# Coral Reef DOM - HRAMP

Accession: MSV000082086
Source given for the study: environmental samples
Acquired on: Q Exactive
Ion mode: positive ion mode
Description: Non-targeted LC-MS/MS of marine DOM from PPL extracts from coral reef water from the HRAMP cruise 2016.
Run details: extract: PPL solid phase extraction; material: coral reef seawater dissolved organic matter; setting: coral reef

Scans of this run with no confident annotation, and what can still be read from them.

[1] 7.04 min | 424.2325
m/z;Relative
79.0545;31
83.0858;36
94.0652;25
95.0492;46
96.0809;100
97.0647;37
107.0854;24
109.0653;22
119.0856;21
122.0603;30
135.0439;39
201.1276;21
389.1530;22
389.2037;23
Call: Small ions: 122.0603 C7H8NO+, 119.0856 C9H11+, 109.0653 C7H9O+, 107.0854 C8H11+, 97.0647 C6H9O+, 96.0809 C6H10N+, 95.0492 C6H7O+, 94.0652 C6H8N+, 83.0858 C6H11+, 79.0545 C6H7+.

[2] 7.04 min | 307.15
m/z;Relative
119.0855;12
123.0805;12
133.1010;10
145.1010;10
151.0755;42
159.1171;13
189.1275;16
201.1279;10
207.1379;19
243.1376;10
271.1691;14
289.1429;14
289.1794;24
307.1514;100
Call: Small ions: 145.1010 C11H13+, 133.1010 C10H13+, 123.0805 C8H11O+, 119.0855 C9H11+.

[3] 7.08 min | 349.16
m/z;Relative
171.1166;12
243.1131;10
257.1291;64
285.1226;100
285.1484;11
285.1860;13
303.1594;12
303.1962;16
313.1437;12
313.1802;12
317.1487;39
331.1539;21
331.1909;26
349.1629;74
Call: Small ions: 171.1166 C13H15+.

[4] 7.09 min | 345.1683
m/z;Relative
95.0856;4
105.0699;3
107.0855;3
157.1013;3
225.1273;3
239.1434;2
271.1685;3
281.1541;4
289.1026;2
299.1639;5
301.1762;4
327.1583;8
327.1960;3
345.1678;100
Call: Small ions: 157.1013 C12H13+, 107.0855 C8H11+, 105.0699 C8H9+, 95.0856 C7H11+.

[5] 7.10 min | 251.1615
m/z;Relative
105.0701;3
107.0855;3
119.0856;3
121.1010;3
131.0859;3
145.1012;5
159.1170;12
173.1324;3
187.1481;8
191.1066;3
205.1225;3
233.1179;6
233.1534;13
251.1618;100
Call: Unknown.

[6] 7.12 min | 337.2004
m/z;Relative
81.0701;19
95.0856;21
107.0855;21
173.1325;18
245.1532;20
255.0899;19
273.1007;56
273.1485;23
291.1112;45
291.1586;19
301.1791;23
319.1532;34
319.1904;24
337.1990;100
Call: Small ions: 173.1325 C13H17+, 107.0855 C8H11+, 95.0856 C7H11+, 81.0701 C6H9+.

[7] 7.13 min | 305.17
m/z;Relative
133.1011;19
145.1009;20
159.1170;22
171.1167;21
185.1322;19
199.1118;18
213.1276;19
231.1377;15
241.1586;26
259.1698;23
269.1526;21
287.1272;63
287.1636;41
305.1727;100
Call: Small ions: 171.1167 C13H15+, 159.1170 C12H15+, 133.1011 C10H13+.

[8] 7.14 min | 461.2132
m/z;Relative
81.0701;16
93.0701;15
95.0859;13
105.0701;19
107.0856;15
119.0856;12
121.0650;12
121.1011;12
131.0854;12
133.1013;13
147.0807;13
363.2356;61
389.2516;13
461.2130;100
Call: Small ions: 133.1013 C10H13+, 131.0854 C10H11+, 121.1011 C9H13+, 121.0650 C8H9O+, 119.0856 C9H11+, 107.0856 C8H11+, 105.0701 C8H9+, 95.0859 C7H11+, 93.0701 C7H9+, 81.0701 C6H9+.
